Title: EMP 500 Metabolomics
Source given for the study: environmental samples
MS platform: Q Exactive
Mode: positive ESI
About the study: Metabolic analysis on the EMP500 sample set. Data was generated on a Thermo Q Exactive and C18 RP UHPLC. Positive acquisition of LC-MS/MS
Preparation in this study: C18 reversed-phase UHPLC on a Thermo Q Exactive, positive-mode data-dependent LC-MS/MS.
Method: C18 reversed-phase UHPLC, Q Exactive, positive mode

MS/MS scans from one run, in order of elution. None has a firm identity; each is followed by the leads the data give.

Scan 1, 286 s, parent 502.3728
89.0598 | 100.0
133.0860 | 56.2
121.0648 | 41.3 = C8H9O+
71.0859 | 34.3 = C5H11+
165.0913 | 32.4 = C10H13O2+
291.2315 | 28.9
359.2074 | 28.5 = C18H31O7+ (C9H21N lost)
85.1014 | 21.5 = C6H13+
247.2059 | 18.7 = C17H27O+
177.1121 | 18.6
209.1174 | 18.0 = C12H17O3+
57.0704 | 17.8 = C4H9+
485.3462 | 12.9 = C27H49O7+ (NH3 lost)
87.0442 | 6.2 = C4H7O2+
199.1342 | 5.0
149.0965 | 3.8
440.3828 | 3.6
147.0807 | 3.4
163.1119 | 3.3
125.0959 | 3.1
447.3534 | 3.1
83.0858 | 3.1
69.0702 | 3.0
248.2090 | 3.0
93.0698 | 2.9
481.2715 | 2.9
490.9712 | 2.9
65.0820 | 2.2
Assignment: Tentatively CCCCCCCCCc1ccc(OCCOCCOCCOCCOCCOCCO)cc1 or a related isomer (C27H48O7, [M+NH4]+). Class: Benzene and substituted derivatives. Estimated probability 0.51.
Ranked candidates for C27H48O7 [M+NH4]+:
CCCCCCC(C)(C)c1ccc(OCCOCCOCCOCCOCCOCCO)cc1, p=21%
CCCCCCCCCc1ccc(OCCOCCOCCOCCOCCOCCO)cc1, p=14%
something else, p=65%

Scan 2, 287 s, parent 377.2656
377.2671 | 100.0 = precursor
95.0854 | 12.5 = C7H11+
121.1008 | 11.4 = C9H13+
93.0701 | 8.8 = C7H9+
81.0702 | 7.0 = C6H9+
83.0857 | 3.0 = C6H11+
175.0883 | 3.0
311.1751 | 2.8
109.1015 | 2.6 = C8H13+
71.0858 | 2.4 = C5H11+
69.0704 | 2.3 = C5H9+
82.9449 | 2.1
135.1167 | 2.0 = C10H15+
91.0546 | 1.8 = C7H7+
80.9482 | 1.6
111.0810 | 1.6 = C7H11O+
57.0704 | 1.6 = C4H9+
147.1158 | 1.5
99.0809 | 1.5 = C6H11O+
320.2754 | 1.4
79.0543 | 1.4 = C6H7+
97.1017 | 1.4 = C7H13+
163.1127 | 1.3 = C11H15O+
274.1346 | 1.3
106.9573 | 1.2
Assignment: Tentative composition C23H37O4+. This scan alone may not settle the call. Estimated probability 0.83.

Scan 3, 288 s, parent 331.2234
331.2236 | 100.0 = precursor
91.0541 | 10.7 = C7H7+
240.2682 | 6.6
95.0853 | 6.3 = C7H11+
81.0699 | 6.0 = C6H9+
67.0546 | 5.1 = C5H7+
119.0855 | 2.5 = C9H11+
149.0589 | 2.4 = C9H9O2+ (C10H23NaO lost)
107.0854 | 2.3 = C8H11+
58.0654 | 2.0
133.1011 | 1.9 = C10H13+ (C9H19NaO3 lost)
277.2147 | 1.8
85.1012 | 1.7 = C6H13+
121.1010 | 1.7 = C9H13+
69.0703 | 1.6 = C5H9+
109.1012 | 1.6 = C8H13+
71.0856 | 1.6 = C5H11+
189.0819 | 1.6
161.1325 | 1.4 = C12H17+ (C7H15NaO3 lost)
182.1666 | 1.4
245.2281 | 1.4
58.9060 | 1.2
68.0293 | 1.1
57.0704 | 1.0 = C4H9+
Assignment: Tentative composition C19H32NaO3+. This ion alone may not settle the call. Estimated probability 0.77.

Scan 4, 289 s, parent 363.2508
363.2508 | 100.0 = precursor
277.2156 | 18.7 = C18H29O2+ (C4H6O2 lost)
95.0854 | 10.1 = C7H11+
85.1012 | 9.9 = C6H13+
113.0960 | 9.3 = C7H13O+
57.0704 | 7.3 = C4H9+
309.2423 | 7.1 = C19H33O3+ (C3H2O lost)
81.0700 | 7.0 = C6H9+
121.1013 | 6.9 = C9H13+
107.0855 | 4.8 = C8H11+
165.1275 | 4.6 = C11H17O+ (C11H18O3 lost)
93.0698 | 4.6 = C7H9+
99.0803 | 4.1 = C6H11O+
67.0545 | 4.0 = C5H7+
135.1165 | 3.8 = C10H15+
71.0859 | 3.4 = C5H11+
259.2052 | 3.2 = C18H27O+ (C4H8O3 lost)
149.0234 | 3.2 = C8H5O3+
80.9480 | 2.0
119.0852 | 2.0 = C9H11+
139.1116 | 1.9 = C9H15O+
109.1014 | 1.9 = C8H13+
83.0857 | 1.9 = C6H11+
69.0701 | 1.8 = C5H9+
147.1170 | 1.8 = C11H15+
278.2178 | 1.8
125.0961 | 1.3 = C8H13O+
149.0965 | 1.3 = C10H13O+
55.0546 | 1.3 = C4H7+
133.1013 | 1.3 = C10H13+
163.1108 | 1.2 = C11H15O+
161.1322 | 1.2 = C12H17+
79.0542 | 1.1 = C6H7+
149.1321 | 1.0 = C11H17+
111.0803 | 1.0 = C7H11O+
105.0699 | 0.9 = C8H9+
Assignment: Tentative composition C22H35O4+. Estimated probability 0.72.

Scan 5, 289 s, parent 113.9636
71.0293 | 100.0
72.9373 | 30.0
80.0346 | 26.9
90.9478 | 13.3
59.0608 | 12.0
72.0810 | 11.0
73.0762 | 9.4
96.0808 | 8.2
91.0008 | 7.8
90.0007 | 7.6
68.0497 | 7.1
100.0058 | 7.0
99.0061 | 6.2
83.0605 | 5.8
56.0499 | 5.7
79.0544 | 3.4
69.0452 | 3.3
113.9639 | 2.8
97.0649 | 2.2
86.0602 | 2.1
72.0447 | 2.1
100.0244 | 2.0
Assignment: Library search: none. No confident formula.

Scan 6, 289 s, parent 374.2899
83.0856 | 100.0 = C6H11+
137.0961 | 79.8 = C9H13O+
95.0855 | 73.6 = C7H11+
109.1012 | 55.1 = C8H13+
133.1011 | 51.6 = C10H13+
125.0962 | 45.1 = C8H13O+
81.0699 | 42.2 = C6H9+
293.2107 | 40.5 = C18H29O3+ (C2H11NO2 lost)
55.0547 | 34.5 = C4H7+
119.0856 | 34.0 = C9H11+
67.0545 | 33.5 = C5H7+
115.1118 | 33.4 = C7H15O+
275.2009 | 28.2 = C18H27O2+ (C2H13NO3 lost)
97.1012 | 28.0 = C7H13+
307.2260 | 27.8 = C19H31O3+ (CH9NO2 lost)
93.0699 | 26.9 = C7H9+
179.1067 | 26.7 = C11H15O2+ (C9H25NO3 lost)
107.0855 | 26.3 = C8H11+
151.1117 | 25.6 = C10H15O+
201.1485 | 25.3 = C11H21O3+ (C9H19NO2 lost)
121.1011 | 24.4 = C9H13+
193.1223 | 24.1 = C12H17O2+ (C8H23NO3 lost)
279.2317 | 22.3 = C18H31O2+ (C2H9NO3 lost)
71.0495 | 22.1 = C4H7O+
169.1221 | 19.9 = C10H17O2+
69.0702 | 19.0 = C5H9+
149.0961 | 18.3 = C10H13O+
135.1163 | 18.1 = C10H15+
147.1167 | 17.9 = C11H15+
199.1329 | 17.4 = C11H19O3+ (C9H21NO2 lost)
145.1216 | 16.8 = C8H17O2+
91.0542 | 16.7 = C7H7+
175.1116 | 16.1 = C12H15O+ (C8H25NO4 lost)
95.0488 | 14.8 = C6H7O+
167.1066 | 14.5 = C10H15O2+
79.0543 | 14.3 = C6H7+
Assignment: Ion C20H40NO5+, likely [M+NH4]+ of C20H36O5; structure open. Estimated probability 0.81.

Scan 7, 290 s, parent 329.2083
329.2084 | 100.0 = precursor
89.0599 | 43.3
81.0700 | 24.8 = C6H9+
133.0858 | 24.3
95.0857 | 18.7 = C7H11+
80.9481 | 18.0
107.0856 | 11.2 = C8H11+
69.0702 | 11.2 = C5H9+
73.0287 | 10.6 = C3H5O2+
109.1012 | 9.5 = C8H13+
67.0546 | 9.3 = C5H7+
93.0699 | 8.7 = C7H9+
184.2063 | 8.5
83.0856 | 6.8 = C6H11+
121.1015 | 6.6 = C9H13+
82.9453 | 6.6
261.2227 | 6.1 = C18H29O+ (CHNaO2 lost)
282.2790 | 6.0
141.1275 | 5.9 = C9H17O+ (C10H13NaO2 lost)
105.0701 | 5.8 = C8H9+
264.8723 | 5.3
124.0872 | 4.9
96.0889 | 4.7
312.8038 | 4.7
55.0184 | 4.6 = C3H3O+
311.1723 | 4.6
57.0703 | 4.5 = C4H9+
Assignment: Tentative composition C19H30NaO3+. Estimated probability 0.65.

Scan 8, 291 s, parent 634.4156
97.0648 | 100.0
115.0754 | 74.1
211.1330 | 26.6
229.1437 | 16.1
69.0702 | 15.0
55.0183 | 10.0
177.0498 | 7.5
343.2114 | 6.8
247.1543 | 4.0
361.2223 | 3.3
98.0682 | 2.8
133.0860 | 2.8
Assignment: Tentative composition C40H57O6+. What was isolated is the M+1 isotope of that ion. Estimated probability 0.56.
